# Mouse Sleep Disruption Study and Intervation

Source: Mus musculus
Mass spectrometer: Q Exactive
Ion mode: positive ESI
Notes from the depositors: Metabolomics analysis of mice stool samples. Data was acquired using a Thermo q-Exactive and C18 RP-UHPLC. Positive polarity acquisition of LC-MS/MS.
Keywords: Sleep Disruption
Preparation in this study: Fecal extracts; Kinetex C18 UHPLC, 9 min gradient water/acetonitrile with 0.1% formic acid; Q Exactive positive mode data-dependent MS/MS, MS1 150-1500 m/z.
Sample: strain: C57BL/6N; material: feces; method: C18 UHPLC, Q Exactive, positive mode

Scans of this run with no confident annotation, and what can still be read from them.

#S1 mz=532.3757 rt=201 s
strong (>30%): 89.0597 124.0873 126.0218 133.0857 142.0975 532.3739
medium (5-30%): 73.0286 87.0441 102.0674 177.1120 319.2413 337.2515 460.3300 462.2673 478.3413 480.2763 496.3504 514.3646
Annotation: Neutral losses: H2O to 514.3646. Low-mass fragments fit 89.0597 C4H9O2+, 87.0441 C4H7O2+, 73.0286 C3H5O2+. No confident formula. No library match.

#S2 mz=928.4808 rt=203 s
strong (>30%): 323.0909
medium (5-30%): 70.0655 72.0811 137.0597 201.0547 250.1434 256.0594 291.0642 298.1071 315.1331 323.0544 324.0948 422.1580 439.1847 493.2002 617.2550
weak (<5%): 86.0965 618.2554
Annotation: Low-mass fragments fit 72.0811 C4H10N+, 70.0655 C4H8N+. No confident formula. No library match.

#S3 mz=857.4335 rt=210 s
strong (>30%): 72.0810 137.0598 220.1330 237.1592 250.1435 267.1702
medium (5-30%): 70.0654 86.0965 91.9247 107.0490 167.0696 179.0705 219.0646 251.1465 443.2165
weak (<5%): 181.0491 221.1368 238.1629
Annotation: Low-mass fragments fit 86.0965 C5H12N+, 72.0810 C4H10N+, 70.0654 C4H8N+. No confident formula. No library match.

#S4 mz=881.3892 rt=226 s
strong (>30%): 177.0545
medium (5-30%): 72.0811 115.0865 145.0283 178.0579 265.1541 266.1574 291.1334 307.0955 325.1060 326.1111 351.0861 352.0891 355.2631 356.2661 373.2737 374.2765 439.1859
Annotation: Low-mass fragments fit 115.0865 C5H11N2O+, 72.0811 C4H10N+. No confident formula. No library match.

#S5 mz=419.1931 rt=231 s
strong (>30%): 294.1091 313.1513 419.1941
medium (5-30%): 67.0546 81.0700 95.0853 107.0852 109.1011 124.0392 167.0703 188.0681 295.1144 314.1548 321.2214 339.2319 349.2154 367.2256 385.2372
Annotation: Low-mass fragments fit 109.1011 C8H13+, 107.0852 C8H11+, 95.0853 C7H11+, 81.0700 C6H9+, 67.0546 C5H7+. No confident formula. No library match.

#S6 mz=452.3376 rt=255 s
strong (>30%): 81.0700 [C6H9+] 93.0699 [C7H9+] 95.0858 [C7H11+] 107.0854 [C8H11+] 109.1013 [C8H13+] 121.1012 [C9H13+] 133.1003 [C10H13+] 145.1010 [C11H13+] 147.1167 [C11H15+] 159.1169 [C12H15+] 161.1324 [C12H17+] 355.2640 [C24H35O2+ loss of C2H11NO3] 356.2661 452.3385 [C26H46NO5+ precursor]
medium (5-30%): 67.0546 [C5H7+] 119.0855 [C9H11+] 151.0756 [C9H11O2+] 173.1322 [C13H17+]
Annotation: Best ion formula, uncertain: C26H46NO5+.

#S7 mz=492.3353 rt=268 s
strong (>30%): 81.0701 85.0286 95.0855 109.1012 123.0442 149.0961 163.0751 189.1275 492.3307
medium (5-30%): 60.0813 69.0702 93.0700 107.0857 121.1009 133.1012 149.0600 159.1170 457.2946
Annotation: Low-mass fragments fit 159.1170 C12H15+, 133.1012 C10H13+, 121.1009 C9H13+, 109.1012 C8H13+, 107.0857 C8H11+, 95.0855 C7H11+, 93.0700 C7H9+, 85.0286 C4H5O2+, 81.0701 C6H9+, 69.0702 C5H9+, 60.0813 C3H10N+. Formula candidates: C25H50NO6S+ 0.37. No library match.

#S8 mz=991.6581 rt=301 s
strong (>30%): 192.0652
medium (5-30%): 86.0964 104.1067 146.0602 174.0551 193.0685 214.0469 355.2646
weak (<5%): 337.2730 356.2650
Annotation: Low-mass fragments fit 104.1067 C5H14NO+, 86.0964 C5H12N+. No confident formula. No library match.
